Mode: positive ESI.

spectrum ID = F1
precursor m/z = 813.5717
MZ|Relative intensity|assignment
115.0733|6.45|
117.0875|7.50|
157.1221|6.33|C9H17O2+
175.1324|11.01|C9H19O3+
184.0716|100.00|C5H15NO4P+
185.0738|8.91|
233.1716|13.29|
389.2828|6.27|
484.3481|6.74|
627.5140|5.21|
628.5176|9.78|
810.5774|20.85|
811.4941|5.04|
811.5872|16.28|
Annotation: C44H82N2O9P+; most likely C44H78NO9P as [M+NH4]+. No structure assigned. Eluted at 9.8 min.

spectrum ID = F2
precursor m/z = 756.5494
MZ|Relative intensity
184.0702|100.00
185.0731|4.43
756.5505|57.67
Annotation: Composition C42H79NO8P+; not identified further. A better scan would help confirm this. Eluted at 9.9 min.

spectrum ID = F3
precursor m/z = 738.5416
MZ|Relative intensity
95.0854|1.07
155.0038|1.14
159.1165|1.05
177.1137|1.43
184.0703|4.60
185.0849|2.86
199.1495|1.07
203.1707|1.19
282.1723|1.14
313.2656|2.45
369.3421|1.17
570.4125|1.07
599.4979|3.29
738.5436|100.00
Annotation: Low-mass fragments fit 159.1165 C12H15+, 95.0854 C7H11+. Eluted at 10.3 min.

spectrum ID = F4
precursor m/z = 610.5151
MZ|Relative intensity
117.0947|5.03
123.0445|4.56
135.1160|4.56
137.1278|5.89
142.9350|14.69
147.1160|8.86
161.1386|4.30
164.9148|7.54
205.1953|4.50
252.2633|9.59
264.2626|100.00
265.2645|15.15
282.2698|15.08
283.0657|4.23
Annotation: Ion formula probably C40H68NO3+. A better scan would help confirm this. Some main peaks are unassigned, so the spectrum may be mixed. Eluted at 10.6 min.

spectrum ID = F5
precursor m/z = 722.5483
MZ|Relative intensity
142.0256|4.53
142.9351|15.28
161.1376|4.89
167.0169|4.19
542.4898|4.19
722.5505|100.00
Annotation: Ion formula probably C40H77NNaO8+. This ion alone may not settle the call. Eluted at 10.6 min.

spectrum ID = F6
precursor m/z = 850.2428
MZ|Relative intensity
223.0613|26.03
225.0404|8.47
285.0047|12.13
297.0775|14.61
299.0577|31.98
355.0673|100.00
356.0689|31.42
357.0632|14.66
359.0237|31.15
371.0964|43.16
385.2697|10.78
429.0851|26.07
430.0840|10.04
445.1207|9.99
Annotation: Reads as siloxane background ion. Eluted at 10.7 min.

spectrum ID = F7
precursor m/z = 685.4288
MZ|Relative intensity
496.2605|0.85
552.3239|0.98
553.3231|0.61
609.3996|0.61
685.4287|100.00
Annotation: Ion formula probably C42H63NaO4P+. This ion alone may not settle the call. Eluted at 11.8 min.

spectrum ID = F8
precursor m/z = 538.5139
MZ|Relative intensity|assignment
252.2659|8.90|
256.2543|4.65|
264.2661|100.00|C18H34N+
265.2676|19.91|
266.2740|8.14|
282.2755|10.52|
Annotation: Probably Cer 34:1;O2, C34H67NO3, as [M+H]+. A better scan would help confirm this. Eluted at 12.0 min.

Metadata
Species: Mus musculus
Acquired on: maXis
Study design: Antibiotic-treated mice were gavaged with individual bile acids (glycocholic, taurocholic, tyrosocholic, or a phenylalanocholic/leucocholic/tyrosocholic mix) or vehicle. Tissues and blood from many body sites were profiled by LC-MS to map bile acid distribution.
Preparation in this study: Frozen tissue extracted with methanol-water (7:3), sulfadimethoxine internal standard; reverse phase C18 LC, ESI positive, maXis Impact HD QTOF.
Health: healthy
Treatment: gavage of Taurocholic acid
Material: jejunum
Background: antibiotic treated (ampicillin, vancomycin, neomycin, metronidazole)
Extract: methanol-water (7:3)
Method: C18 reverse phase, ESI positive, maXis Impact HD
Data set: Antibiotic Mice All Tissue
